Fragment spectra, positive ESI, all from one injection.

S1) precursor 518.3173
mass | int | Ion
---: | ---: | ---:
89.0599 | 36 | 
103.0755 | 432 | C5H11O2+
117.0548 | 1000 | C5H9O3+
133.0860 | 26 | 
147.1017 | 156 | C7H15O3+
161.0812 | 100 | C7H13O4+
518.3195 | 94 | precursor
ID: [M+NH4]+ of C22H44O12; best candidate, uncertain: COCCOCCOCCOCCOCCOCCOCCOCCOCCOCC(=O)OC. Class: Carboxylic acids and derivatives. Elutes at 5.5 min.
Chance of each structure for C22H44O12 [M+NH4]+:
COCCOCCOCCOCCOCCOCCOCCOCCOCCOCC(=O)OC (0.64)
COCCOCCOCCOCCOCCOCCOCCOCCOCCOCCC(=O)O (0.14)
something else (0.22)

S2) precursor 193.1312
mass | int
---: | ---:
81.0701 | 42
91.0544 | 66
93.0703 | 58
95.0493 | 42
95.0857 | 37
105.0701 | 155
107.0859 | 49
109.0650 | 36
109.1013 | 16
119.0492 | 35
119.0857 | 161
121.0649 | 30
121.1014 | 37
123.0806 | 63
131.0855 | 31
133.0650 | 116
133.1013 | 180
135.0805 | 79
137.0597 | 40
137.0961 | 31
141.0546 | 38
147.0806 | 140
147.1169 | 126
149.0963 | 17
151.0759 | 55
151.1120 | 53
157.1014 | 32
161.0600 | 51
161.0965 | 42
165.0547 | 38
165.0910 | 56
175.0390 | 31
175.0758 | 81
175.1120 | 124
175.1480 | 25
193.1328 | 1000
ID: Ion formula probably C9H18N2NaO+. This ion alone may not settle the call. Elutes at 5.6 min.

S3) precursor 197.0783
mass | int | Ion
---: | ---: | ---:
79.0545 | 68 | C6H7+
81.0701 | 119 | C6H9+
83.0492 | 62 | C5H7O+
87.0441 | 56 | C4H7O2+
91.0543 | 75 | C7H7+
93.0700 | 156 | C7H9+
95.0492 | 140 | C6H7O+
95.0856 | 131 | C7H11+
105.0699 | 99 | C8H9+ (H5NaO4 lost)
107.0855 | 125 | 
109.0648 | 186 | C7H9O+ (CH5NaO3 lost)
109.1013 | 168 | 
111.0442 | 62 | C6H7O2+ (C2H7NaO2 lost)
111.0805 | 77 | C7H11O+ (CH3NaO3 lost)
119.0857 | 167 | 
121.0648 | 68 | C8H9O+ (H5NaO3 lost)
123.0441 | 65 | C7H7O2+ (CH7NaO2 lost)
123.0805 | 238 | C8H11O+ (H3NaO3 lost)
123.1169 | 57 | 
127.0756 | 81 | C7H11O2+ (CH3NaO2 lost)
133.1012 | 155 | 
135.1170 | 95 | 
137.0598 | 607 | C8H9O2+ (H5NaO2 lost)
137.0961 | 321 | 
139.0754 | 102 | C8H11O2+ (H3NaO2 lost)
141.0547 | 63 | C7H9O3+ (CH5NaO lost)
151.0757 | 86 | 
151.1118 | 205 | 
155.0703 | 57 | C8H11O3+ (H3NaO lost)
161.0964 | 106 | 
165.0549 | 168 | 
165.0914 | 138 | 
179.0714 | 59 | 
179.1068 | 404 | 
183.0653 | 436 | 
197.0791 | 1000 | precursor
ID: Likely Dimethyl adipate, COC(=O)CCCCC(=O)OC (C8H14O4, [M+Na]+). Class: Fatty Acyls. This ion alone may not settle the call. Elutes at 5.9 min.

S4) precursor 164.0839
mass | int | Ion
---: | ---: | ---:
83.0858 | 624 | C6H11+ (CH4ClNO lost)
84.0811 | 14 | 
85.1014 | 61 | C6H13+ (CH2ClNO lost)
86.0602 | 40 | C4H8NO+ (C3H7Cl lost)
86.0966 | 157 | C5H12N+ (C2H3ClO lost)
93.0700 | 16 | 
105.0338 | 16 | 
105.0701 | 21 | 
110.0966 | 20 | 
111.0806 | 247 | 
128.1071 | 118 | C7H14NO+ (HCl lost)
129.0914 | 24 | 
136.0752 | 16 | 
146.0598 | 14 | 
164.0840 | 1000 | precursor
ID: Ion formula probably C7H15ClNO+. Elutes at 5.5 min.
Chance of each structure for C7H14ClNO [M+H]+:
7-chloroheptanamide, NC(=O)CCCCCCCl (0.23)
something else (0.77)

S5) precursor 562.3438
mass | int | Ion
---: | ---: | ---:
89.0599 | 37 | 
103.0755 | 426 | C5H11O2+
117.0548 | 1000 | C5H9O3+
117.0909 | 21 | 
133.0861 | 31 | 
147.1018 | 152 | C7H15O3+
161.0812 | 109 | C7H13O4+
562.3468 | 82 | precursor
ID: [M+NH4]+ of C24H48O13; best candidate, uncertain: COCCOCCOCCOCCOCCOCCOCCOCCOCCOCCOCC(=O)OC. Class: Carboxylic acids and derivatives. Elutes at 5.6 min.
Chance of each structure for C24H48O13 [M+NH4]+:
COCCOCCOCCOCCOCCOCCOCCOCCOCCOCCOCC(=O)OC (0.52)
COCCOCCOCCOCCOCCOCCOCCOCCOCCOCCOCCC(=O)O (0.17)
something else (0.31)

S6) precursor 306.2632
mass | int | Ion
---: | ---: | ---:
84.0800 | 9 | 
88.0748 | 22 | C4H10NO+
102.0903 | 14 | 
109.0639 | 11 | 
111.0794 | 9 | 
132.1020 | 44 | C6H14NO2+
146.1175 | 50 | C7H16NO2+
151.0755 | 12 | 
155.0704 | 33 | 
156.1746 | 14 | 
157.0855 | 14 | 
169.0865 | 17 | 
179.0703 | 14 | 
197.0805 | 9 | 
200.2009 | 149 | C12H26NO+
211.0964 | 16 | 
213.1113 | 10 | 
228.1037 | 9 | 
229.1056 | 12 | 
232.0975 | 10 | 
239.0926 | 13 | 
243.1210 | 16 | 
244.2271 | 423 | C14H30NO2+ (C2H6O2 lost)
246.1121 | 21 | 
257.1018 | 16 | 
260.1310 | 14 | 
271.1187 | 10 | 
274.1081 | 23 | 
274.1443 | 10 | 
288.1259 | 21 | 
288.1609 | 20 | 
288.2548 | 14 | 
306.2645 | 1000 | precursor
ID: [M+H]+ of C16H35NO4; best candidate, uncertain: 2-[2-[2-(2-hydroxyethoxy)ethyl-octylamino]ethoxy]ethanol, CCCCCCCCN(CCOCCO)CCOCCO. Elutes at 5.9 min.
Chance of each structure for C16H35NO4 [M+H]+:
2-[2-[2-(2-hydroxyethoxy)ethyl-octylamino]ethoxy]ethanol, CCCCCCCCN(CCOCCO)CCOCCO (0.62)
something else (0.38)

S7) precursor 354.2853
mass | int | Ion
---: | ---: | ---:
99.0805 | 49 | C6H11O+
115.0755 | 64 | C6H11O2+
117.0912 | 1000 | C6H13O2+
155.0703 | 52 | C8H11O3+
171.1165 | 39 | 
173.0961 | 44 | 
175.1332 | 419 | C9H19O3+
187.0966 | 161 | C9H15O4+
193.1436 | 73 | C9H21O4+
230.1240 | 48 | 
233.1753 | 95 | 
251.1859 | 41 | C12H27O5+
258.1171 | 41 | 
259.1321 | 52 | 
262.1076 | 56 | 
273.1149 | 44 | 
273.1477 | 45 | 
276.1242 | 82 | 
290.1037 | 44 | 
290.1436 | 62 | 
291.1226 | 69 | 
291.1589 | 46 | 
294.1339 | 72 | 
301.1429 | 76 | 
304.1182 | 80 | 
308.1519 | 67 | 
309.2267 | 681 | C15H33O6+ (C2H7N lost)
318.1383 | 51 | 
319.1172 | 80 | 
319.1539 | 140 | 
322.1290 | 164 | 
322.1651 | 50 | 
336.1459 | 160 | 
336.1827 | 48 | 
337.1284 | 97 | 
337.1648 | 174 | 
ID: Ion C17H40NO6+, likely [M+NH4]+ of C17H36O6; structure open. Elutes at 5.5 min.
Chance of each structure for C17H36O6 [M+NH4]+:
CCOCC(C)OCC(C)OCC(C)OCC(C)OCC(C)O (0.10)
CCOC(C)COC(C)COC(C)COC(C)COC(C)CO (0.06)
something else (0.84)

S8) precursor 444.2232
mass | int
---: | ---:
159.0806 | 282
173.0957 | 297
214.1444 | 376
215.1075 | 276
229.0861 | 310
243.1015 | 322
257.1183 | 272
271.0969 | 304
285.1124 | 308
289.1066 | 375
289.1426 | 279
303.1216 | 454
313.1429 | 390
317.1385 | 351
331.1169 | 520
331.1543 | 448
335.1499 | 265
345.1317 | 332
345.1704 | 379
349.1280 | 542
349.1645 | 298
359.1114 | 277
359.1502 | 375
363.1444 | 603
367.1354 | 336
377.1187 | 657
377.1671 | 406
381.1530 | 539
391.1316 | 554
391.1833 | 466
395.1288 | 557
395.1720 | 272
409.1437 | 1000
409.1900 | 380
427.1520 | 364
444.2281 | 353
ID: Ion formula probably C21H34NO9+. Elutes at 5.9 min.

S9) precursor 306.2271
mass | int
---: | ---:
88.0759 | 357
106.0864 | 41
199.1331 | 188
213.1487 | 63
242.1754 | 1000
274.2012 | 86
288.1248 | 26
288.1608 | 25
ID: Formula candidates: C15H32NO5+ (score 0.40, explains 57%). By mass alone: 88.0759 C4H10NO+. Elutes at 5.4 min.

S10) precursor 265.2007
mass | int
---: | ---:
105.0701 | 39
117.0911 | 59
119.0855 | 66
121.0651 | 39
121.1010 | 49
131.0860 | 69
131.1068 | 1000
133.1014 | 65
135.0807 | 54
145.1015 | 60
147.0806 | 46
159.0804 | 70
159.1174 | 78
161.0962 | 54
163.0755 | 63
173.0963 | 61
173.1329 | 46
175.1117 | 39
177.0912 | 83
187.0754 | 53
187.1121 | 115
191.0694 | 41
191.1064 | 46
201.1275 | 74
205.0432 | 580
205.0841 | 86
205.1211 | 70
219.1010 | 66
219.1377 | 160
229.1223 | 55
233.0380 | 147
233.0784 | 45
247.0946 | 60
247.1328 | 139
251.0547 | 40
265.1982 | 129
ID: By mass alone: 131.1068 C7H15O2+, 117.0911 C6H13O2+. Elutes at 5.8 min.

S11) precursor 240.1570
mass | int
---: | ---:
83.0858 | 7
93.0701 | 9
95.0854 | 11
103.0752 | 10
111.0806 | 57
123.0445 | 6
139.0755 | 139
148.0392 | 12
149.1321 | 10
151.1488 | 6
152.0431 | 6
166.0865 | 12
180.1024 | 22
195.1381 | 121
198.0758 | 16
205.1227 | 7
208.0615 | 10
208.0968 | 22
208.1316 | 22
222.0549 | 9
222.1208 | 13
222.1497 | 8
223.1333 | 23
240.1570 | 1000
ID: Precursor loses CH4O to 208.1316. By mass alone: 103.0752 C5H11O2+, 83.0858 C6H11+. Elutes at 5.9 min.

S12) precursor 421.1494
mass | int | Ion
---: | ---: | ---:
95.0494 | 91 | C6H7O+
109.0650 | 94 | C7H9O+
157.1012 | 102 | C12H13+
173.0963 | 93 | C12H13O+
211.1122 | 87 | C15H15O+
213.0914 | 97 | C14H13O2+
215.1070 | 93 | C14H15O2+
225.1273 | 89 | C16H17O+
227.1075 | 117 | C15H15O2+
241.1227 | 98 | C16H17O2+
255.1015 | 107 | C16H15O3+
255.1383 | 85 | C17H19O2+
269.1181 | 116 | C17H17O3+
269.1526 | 101 | 
283.1328 | 104 | C18H19O3+
297.1120 | 107 | C18H17O4+
297.1442 | 116 | 
311.1275 | 116 | C19H19O4+
315.1562 | 83 | 
325.1104 | 88 | 
325.1404 | 87 | 
329.1393 | 108 | C19H21O5+ (C2H4O4 lost)
339.1593 | 118 | 
343.1187 | 144 | C19H19O6+ (C2H6O3 lost)
343.1567 | 88 | 
357.1328 | 128 | C20H21O6+ (CH2O2 + H2O lost)
357.1730 | 166 | 
361.1266 | 97 | 
375.1394 | 104 | 
375.1868 | 96 | 
385.1684 | 138 | 
389.1269 | 84 | 
389.1707 | 175 | 
403.1292 | 139 | 
403.1839 | 214 | 
421.1477 | 1000 | precursor
ID: Ion formula probably C21H25O9+. A better scan would help confirm this. Elutes at 5.6 min.

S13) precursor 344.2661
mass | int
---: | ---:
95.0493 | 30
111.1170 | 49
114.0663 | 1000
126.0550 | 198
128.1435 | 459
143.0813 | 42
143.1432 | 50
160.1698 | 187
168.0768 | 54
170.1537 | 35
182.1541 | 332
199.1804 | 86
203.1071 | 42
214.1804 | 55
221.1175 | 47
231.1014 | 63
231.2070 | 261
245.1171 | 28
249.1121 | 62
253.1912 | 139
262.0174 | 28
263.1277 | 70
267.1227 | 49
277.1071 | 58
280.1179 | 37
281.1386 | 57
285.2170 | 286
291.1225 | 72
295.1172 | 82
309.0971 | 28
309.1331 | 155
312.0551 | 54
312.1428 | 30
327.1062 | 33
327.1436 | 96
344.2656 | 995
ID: Formula candidates: C16H34N5O3+ (score 0.32, explains 65%). By mass alone: 160.1698 C9H22NO+, 128.1435 C8H18N+, 126.0550 C6H8NO2+, 114.0663 C4H8N3O+. Elutes at 5.5 min.

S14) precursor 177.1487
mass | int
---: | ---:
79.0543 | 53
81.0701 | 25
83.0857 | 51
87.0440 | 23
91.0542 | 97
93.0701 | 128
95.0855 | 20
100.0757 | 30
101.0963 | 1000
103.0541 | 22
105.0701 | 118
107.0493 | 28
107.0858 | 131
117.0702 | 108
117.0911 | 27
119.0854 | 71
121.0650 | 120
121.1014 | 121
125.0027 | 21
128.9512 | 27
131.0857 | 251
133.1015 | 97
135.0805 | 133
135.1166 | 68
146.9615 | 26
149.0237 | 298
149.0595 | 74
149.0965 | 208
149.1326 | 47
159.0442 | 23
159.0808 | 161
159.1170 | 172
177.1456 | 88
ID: Ion C9H21O3+, likely [M+H]+ of C9H20O3; structure open. Elutes at 5.6 min.

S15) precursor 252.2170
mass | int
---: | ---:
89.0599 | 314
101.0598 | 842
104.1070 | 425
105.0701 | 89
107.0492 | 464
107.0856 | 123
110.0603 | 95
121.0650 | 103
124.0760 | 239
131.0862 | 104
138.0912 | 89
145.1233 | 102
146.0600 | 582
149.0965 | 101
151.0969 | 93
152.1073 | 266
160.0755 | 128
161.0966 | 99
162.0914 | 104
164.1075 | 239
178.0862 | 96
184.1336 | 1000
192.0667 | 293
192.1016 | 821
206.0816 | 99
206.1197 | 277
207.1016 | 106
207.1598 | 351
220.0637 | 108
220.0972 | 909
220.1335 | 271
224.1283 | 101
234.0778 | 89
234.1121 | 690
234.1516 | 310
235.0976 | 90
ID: Precursor loses C2H7N to 207.1598. By mass alone: 151.0969 C6H15O4+, 104.1070 C5H14NO+. Elutes at 5.3 min.

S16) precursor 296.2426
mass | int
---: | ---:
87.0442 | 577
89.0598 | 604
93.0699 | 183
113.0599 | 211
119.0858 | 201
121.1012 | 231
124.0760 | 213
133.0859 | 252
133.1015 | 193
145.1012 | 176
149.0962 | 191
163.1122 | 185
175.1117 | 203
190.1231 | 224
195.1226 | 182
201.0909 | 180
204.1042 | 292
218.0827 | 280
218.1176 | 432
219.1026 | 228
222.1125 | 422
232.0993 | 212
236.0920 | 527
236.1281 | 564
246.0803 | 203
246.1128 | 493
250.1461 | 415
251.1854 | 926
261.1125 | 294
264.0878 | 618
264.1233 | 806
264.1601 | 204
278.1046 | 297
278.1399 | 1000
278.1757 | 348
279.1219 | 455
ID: Precursor loses C2H7N to 251.1854. By mass alone: 121.1012 C9H13+, 93.0699 C7H9+, 89.0598 C4H9O2+, 87.0442 C4H7O2+. Elutes at 5.7 min.

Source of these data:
Source given for the study: environmental samples
MS platform: Q-Exactive
Preparation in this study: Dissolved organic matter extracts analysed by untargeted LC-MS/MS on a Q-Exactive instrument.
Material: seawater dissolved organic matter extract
Method: Q-Exactive LC-MS/MS
Study: DOM Scripps Pier - 02162016
